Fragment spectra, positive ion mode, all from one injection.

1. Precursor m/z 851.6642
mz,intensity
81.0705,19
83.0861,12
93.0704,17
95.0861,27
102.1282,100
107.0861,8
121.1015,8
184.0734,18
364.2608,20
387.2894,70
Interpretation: By mass alone: 121.1015 C9H13+, 107.0861 C8H11+, 102.1282 C6H16N+, 95.0861 C7H11+, 93.0704 C7H9+, 83.0861 C6H11+, 81.0705 C6H9+. Elutes at 19.6 min. CE 30.

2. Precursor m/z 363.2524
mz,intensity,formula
57.0707,100,C4H9+
74.0971,3,
97.0652,2,
99.0445,3,
99.1172,4,
101.0600,1,
102.1280,5,
103.1314,4,
149.0233,74,C8H5O3+
251.0463,2,
Interpretation: [M+H]+ of C22H34O4; a weak lead is Diheptyl phthalate, CCCCCCCOC(=O)c1ccccc1C(=O)OCCCCCCC or something close to it. (p = 0.65). Elutes at 19.7 min. CE 30.
Candidates for C22H34O4 [M+H]+, with the chance of each: Diisoheptyl phthalate, CC(C)CCCCOC(=O)c1ccccc1C(=O)OCCCCC(C)C 30%; Diheptyl phthalate, CCCCCCCOC(=O)c1ccccc1C(=O)OCCCCCCC 13%; bis(4,4-dimethylpentyl) benzene-1,2-dicarboxylate, CC(C)(C)CCCOC(=O)c1ccccc1C(=O)OCCCC(C)(C)C 8%; bis(2-ethylpentyl) benzene-1,2-dicarboxylate, CCCC(CC)COC(=O)c1ccccc1C(=O)OCC(CC)CCC 5%; bis(4-methylhexyl) benzene-1,2-dicarboxylate, CCC(C)CCCOC(=O)c1ccccc1C(=O)OCCCC(C)CC 5%; something else 39%

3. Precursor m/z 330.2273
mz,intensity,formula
60.0816,39,C3H10N+
74.0971,42,C4H12N+
85.1018,8,C6H13+
88.1126,55,C5H14N+
97.0652,3,
98.9846,35,
99.0445,3,
102.1281,100,C6H16N+
109.1016,2,
123.0805,3,
Interpretation: Tentative composition C17H32NO5+. This ion alone may not settle the call. (p = 0.81). Elutes at 16.3 min. CE 30.

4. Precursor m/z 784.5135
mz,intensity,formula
57.0707,3,
71.0863,3,
81.0705,3,
86.0970,6,C5H12N+
95.0861,4,
119.0858,2,
184.0734,100,C5H15NO4P+
185.0768,21,
186.0776,8,
313.2736,7,C19H37O3+
Interpretation: A weak lead: PC 34:5;O2, C42H74NO10P, [M+H]+. (p = 0.59) The spectrum may be mixed. Elutes at 17.6 min. CE 30.

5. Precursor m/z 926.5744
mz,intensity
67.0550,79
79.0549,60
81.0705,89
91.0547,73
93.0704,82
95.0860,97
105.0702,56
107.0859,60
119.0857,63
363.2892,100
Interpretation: By mass alone: 119.0857 C9H11+, 107.0859 C8H11+, 105.0702 C8H9+, 95.0860 C7H11+, 93.0704 C7H9+, 91.0547 C7H7+, 81.0705 C6H9+, 79.0549 C6H7+, 67.0550 C5H7+. Elutes at 16.5 min. CE 30.

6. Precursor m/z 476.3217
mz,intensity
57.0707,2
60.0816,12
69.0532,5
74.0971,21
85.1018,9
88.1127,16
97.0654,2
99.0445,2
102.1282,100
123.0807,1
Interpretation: Candidate ion formulas, none certain: C24H46NO8+, score 0.88. By mass alone: 102.1282 C6H16N+, 88.1127 C5H14N+, 85.1018 C6H13+, 74.0971 C4H12N+, 60.0816 C3H10N+. Elutes at 17.3 min. CE 30.

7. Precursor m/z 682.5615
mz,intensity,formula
60.0452,1,
81.0705,1,
85.0290,1,
95.0860,1,
252.2685,11,C17H34N+
256.2633,2,
264.2684,100,C18H34N+
266.2841,1,
282.2790,9,C18H36NO+
504.5141,2,
Interpretation: Probably HexCer 34:1;O2, C40H77NO8, as [M+H-H2O]+. (p = 0.81). Elutes at 18.9 min. CE 30.

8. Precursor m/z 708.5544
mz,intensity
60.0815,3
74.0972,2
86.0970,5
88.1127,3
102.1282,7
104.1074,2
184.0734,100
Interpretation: Candidate ion formulas, none certain: C38H79NO8P+, score 0.63; C45H74NO5+, score 0.10. Top candidate: [M+H]+ of C38H78NO8P. Assuming C38H79NO8P+: peaks explained: 184.0734 C5H15NO4P+, 102.1282 C6H16N+, 86.0970 C5H12N+. Elutes at 17.3 min. CE 30.

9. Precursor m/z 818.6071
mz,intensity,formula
60.0815,1,
86.0970,8,C5H12N+
124.9999,3,
184.0734,100,C5H15NO4P+
Interpretation: Ion C48H85NO7P+, likely [M+H]+ of C48H84NO7P; structure open. (p = 0.90). Elutes at 20.2 min. CE 30.

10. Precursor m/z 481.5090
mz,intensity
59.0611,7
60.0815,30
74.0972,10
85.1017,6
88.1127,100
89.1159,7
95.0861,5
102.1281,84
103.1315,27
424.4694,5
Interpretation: Candidate ion formulas, none certain: C31H65N2O+, score 0.79. Top candidate: [M+H]+ of C31H64N2O. Assuming C31H65N2O+: main product ions: 102.1281 C6H16N+, 95.0861 C7H11+, 88.1127 C5H14N+, 85.1017 C6H13+, 74.0972 C4H12N+, 60.0815 C3H10N+, 59.0611 C2H7N2+. The spectrum may be mixed. Elutes at 16.5 min. CE 30.

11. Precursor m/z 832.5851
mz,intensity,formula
60.0816,2,
86.0970,7,C5H12N+
104.1074,1,
125.0000,3,
184.0734,100,
Interpretation: Tentative composition C46H84NNaO8P+. Likely class: Glycerophospholipids. This ion alone may not settle the call. (p = 0.85). Elutes at 17.3 min. CE 30.

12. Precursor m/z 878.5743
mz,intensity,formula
67.0550,29,C5H7+
69.0706,24,C5H9+
81.0705,45,C6H9+
83.0862,29,C6H11+
93.0704,22,C7H9+
95.0861,57,C7H11+
109.1016,32,C8H13+
121.1014,24,C9H13+
184.0734,22,C5H15NO4P+
601.5192,100,C39H69O4+
Interpretation: Tentative composition C45H85NO13P+. (p = 0.77). Elutes at 18.2 min. CE 30.

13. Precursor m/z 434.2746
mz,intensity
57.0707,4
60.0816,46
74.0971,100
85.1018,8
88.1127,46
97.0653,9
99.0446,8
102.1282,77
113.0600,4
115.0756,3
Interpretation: Candidate ion formulas, none certain: C21H40NO8+, score 0.85. Assuming C21H40NO8+: assigned ions: 113.0600 C6H9O2+, 99.0446 C5H7O2+, 97.0653 C6H9O+, 85.1018 C6H13+. Elutes at 17.2 min. CE 30.

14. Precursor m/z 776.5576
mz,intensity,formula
55.0551,30,C4H7+
57.0707,52,C4H9+
69.0706,93,C5H9+
71.0863,35,C5H11+
81.0705,24,C6H9+
83.0862,100,C6H11+
95.0861,23,C7H11+
97.1017,100,C7H13+
111.1172,43,C8H15+
184.0734,37,C5H15NO4P+
Interpretation: Tentative composition C45H79NO7P+. Likely class: Glycerophospholipids. (p = 0.71). Elutes at 19.1 min. CE 30.

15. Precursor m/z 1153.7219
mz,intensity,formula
167.0340,3,
197.0445,2,
252.2685,10,C17H34N+
256.2635,3,
264.2685,100,C18H34N+
274.0920,7,C11H16NO7+
282.2791,13,C18H36NO+
490.4986,1,
502.4980,3,
520.5087,5,
Interpretation: [M+H]+ of C57H104N2O21; a weak lead is GM3 d18:1/16:0, CCCCCCCCCCCCCC=CC(O)C(COC1OC(CO)C(OC2OC(CO)C(O)C(OC3(C(=O)O)CC(O)C(NC(C)=O)C(C(O)C(O)CO)O3)C2O)C(O)C1O)NC(=O)CCCCCCCCCCCCCCC or something close to it. (p = 0.65). Elutes at 17.5 min. CE 30.
Candidates for C57H104N2O21 [M+H]+, with the chance of each: GM3 d18:1/16:0, CCCCCCCCCCCCCC=CC(O)C(COC1OC(CO)C(OC2OC(CO)C(O)C(OC3(C(=O)O)CC(O)C(NC(C)=O)C(C(O)C(O)CO)O3)C2O)C(O)C1O)NC(=O)CCCCCCCCCCCCCCC 65%; something else 35%

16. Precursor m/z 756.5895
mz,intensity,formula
57.0707,4,
67.0550,2,
71.0863,4,
81.0705,4,C6H9+
86.0970,7,C5H12N+
95.0861,5,C7H11+
109.1015,3,
146.9818,3,
184.0734,100,C5H15NO4P+
615.5349,5,C40H71O4+
Interpretation: Tentative composition C43H83NO7P+. Elutes at 19.8 min. CE 30.

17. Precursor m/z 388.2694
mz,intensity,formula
60.0816,20,
71.0862,5,C5H11+
74.0971,15,
85.1018,9,C6H13+
88.1126,73,
99.0445,2,
102.1281,100,
111.0443,5,C6H7O2+
129.0547,5,C6H9O3+
147.0653,4,
Interpretation: Tentative composition C20H38NO6+. (p = 0.81). Elutes at 17.0 min. CE 30.

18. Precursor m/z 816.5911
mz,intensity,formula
60.0816,2,
86.0970,7,C5H12N+
104.1074,1,
125.0000,2,
146.9820,1,
184.0734,100,
185.0770,1,
Interpretation: Tentative composition C46H84NNaO7P+. (p = 0.57). Elutes at 17.3 min. CE 30.

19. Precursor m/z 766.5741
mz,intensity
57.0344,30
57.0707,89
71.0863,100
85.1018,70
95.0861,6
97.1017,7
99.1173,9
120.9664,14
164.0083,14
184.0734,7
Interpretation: By mass alone: 99.1173 C7H15+, 97.1017 C7H13+, 95.0861 C7H11+, 85.1018 C6H13+, 71.0863 C5H11+, 57.0707 C4H9+, 57.0344 C3H5O+. Elutes at 20.3 min. CE 30.

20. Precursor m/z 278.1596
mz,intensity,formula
57.0343,13,C3H5O+
57.0707,9,C4H9+
69.0706,12,C5H9+
97.0652,65,C6H9O+
101.0602,19,C5H9O2+
115.0756,100,C6H11O2+
125.0599,25,C7H9O2+
149.0235,17,C8H5O3+
221.1171,9,
222.1207,34,
Interpretation: Ion C12H24NO6+, likely [M+NH4]+ of C12H20O6; structure open. (p = 0.80). Elutes at 19.7 min. CE 30.

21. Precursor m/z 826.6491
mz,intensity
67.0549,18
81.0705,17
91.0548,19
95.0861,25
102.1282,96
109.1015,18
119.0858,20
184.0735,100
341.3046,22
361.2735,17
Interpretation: By mass alone: 119.0858 C9H11+, 109.1015 C8H13+, 102.1282 C6H16N+, 95.0861 C7H11+, 91.0548 C7H7+, 81.0705 C6H9+, 67.0549 C5H7+. Elutes at 19.5 min. CE 30.

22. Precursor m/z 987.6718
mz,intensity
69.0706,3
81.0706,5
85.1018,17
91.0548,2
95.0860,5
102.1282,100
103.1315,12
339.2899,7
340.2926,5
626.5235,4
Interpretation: By mass alone: 102.1282 C6H16N+, 85.1018 C6H13+. Elutes at 17.4 min. CE 30.

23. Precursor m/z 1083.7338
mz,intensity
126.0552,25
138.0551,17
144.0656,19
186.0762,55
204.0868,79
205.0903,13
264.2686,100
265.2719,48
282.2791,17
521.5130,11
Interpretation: [M+NH4]+ of C54H100N2O18; a weak lead is CCCCCCCCCCCCCC=CC(O)C(COC1OC(CO)C(OC2OC(CO)C(O)C(OC3OC(CO)C(O)C(O)C3NC(C)=O)C2O)C(O)C1O)NC(=O)CCCCCCCCCCCCCCC or something close to it. The selected precursor is its M+1 isotope peak. (p = 0.51). Elutes at 18.2 min. CE 30.

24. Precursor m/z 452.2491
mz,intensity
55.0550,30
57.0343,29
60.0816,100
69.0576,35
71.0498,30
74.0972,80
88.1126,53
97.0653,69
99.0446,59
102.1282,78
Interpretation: Candidate ion formulas, none certain: C20H38NO10+, score 0.88. Assuming C20H38NO10+: fragments: 99.0446 C5H7O2+, 97.0653 C6H9O+, 71.0498 C4H7O+, 57.0343 C3H5O+, 55.0550 C4H7+. Elutes at 17.3 min. CE 30.

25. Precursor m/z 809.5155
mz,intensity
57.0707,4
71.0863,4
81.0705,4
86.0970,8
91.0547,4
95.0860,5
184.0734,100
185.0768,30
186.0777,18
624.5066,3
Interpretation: Probably PS 38:6, C44H74NO10P, as [M+H]+. The selected precursor is its M+1 isotope peak. (p = 0.81). Elutes at 17.0 min. CE 30.

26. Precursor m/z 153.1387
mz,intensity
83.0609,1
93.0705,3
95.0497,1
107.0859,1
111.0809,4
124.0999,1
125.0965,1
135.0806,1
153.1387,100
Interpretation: Tentative composition C9H17N2+. Elutes at 18.1 min. CE 30.

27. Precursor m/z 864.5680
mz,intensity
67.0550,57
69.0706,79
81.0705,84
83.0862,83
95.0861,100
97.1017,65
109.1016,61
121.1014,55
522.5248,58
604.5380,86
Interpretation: Probably PI 36:2, C45H83O13P, as [M+H]+. The selected precursor is its M+1 isotope peak. (p = 0.89). Elutes at 19.1 min. CE 30.

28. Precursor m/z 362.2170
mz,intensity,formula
57.0344,5,C3H5O+
60.0816,17,
74.0972,40,
85.1018,10,C6H13+
88.1127,16,
97.0653,14,C6H9O+
99.0446,21,C5H7O2+
101.0602,7,C5H9O2+
102.1282,100,
113.0601,8,C6H9O2+
Interpretation: Tentative composition C17H32NO7+. (p = 0.88). Elutes at 17.3 min. CE 30.

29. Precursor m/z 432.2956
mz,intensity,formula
59.0612,2,
60.0816,14,
71.0863,3,
74.0971,24,
85.1018,10,C6H13+
88.1126,89,
97.0652,3,
102.1281,100,
113.0601,2,
123.0808,2,
Interpretation: Tentative composition C22H42NO7+. (p = 0.50). Elutes at 16.2 min. CE 30.

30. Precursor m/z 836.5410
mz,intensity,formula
67.0550,60,C5H7+
69.0706,73,C5H9+
81.0705,100,C6H9+
83.0862,71,C6H11+
95.0860,96,C7H11+
97.1017,54,C7H13+
109.1016,55,C8H13+
121.1014,63,C9H13+
135.1169,46,C10H15+
576.5071,72,
Interpretation: Tentative composition C46H79NO10P+. (p = 0.54). Elutes at 17.5 min. CE 30.

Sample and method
Organism or sample type: Homo sapiens
Instrument: Thermo Q Exactive Orbitrap
Sample: strain: MiaPaCa-2; extract: methanol/MTBE/water lipid extraction (upper MTBE phase); material: pancreatic cancer cells; chromatography: Reversed phase; Cadenza CD-C18 HPLC column (3.0 μm) 2.0 mm i.d. x 150 mm length (Imtakt, CD025)
Data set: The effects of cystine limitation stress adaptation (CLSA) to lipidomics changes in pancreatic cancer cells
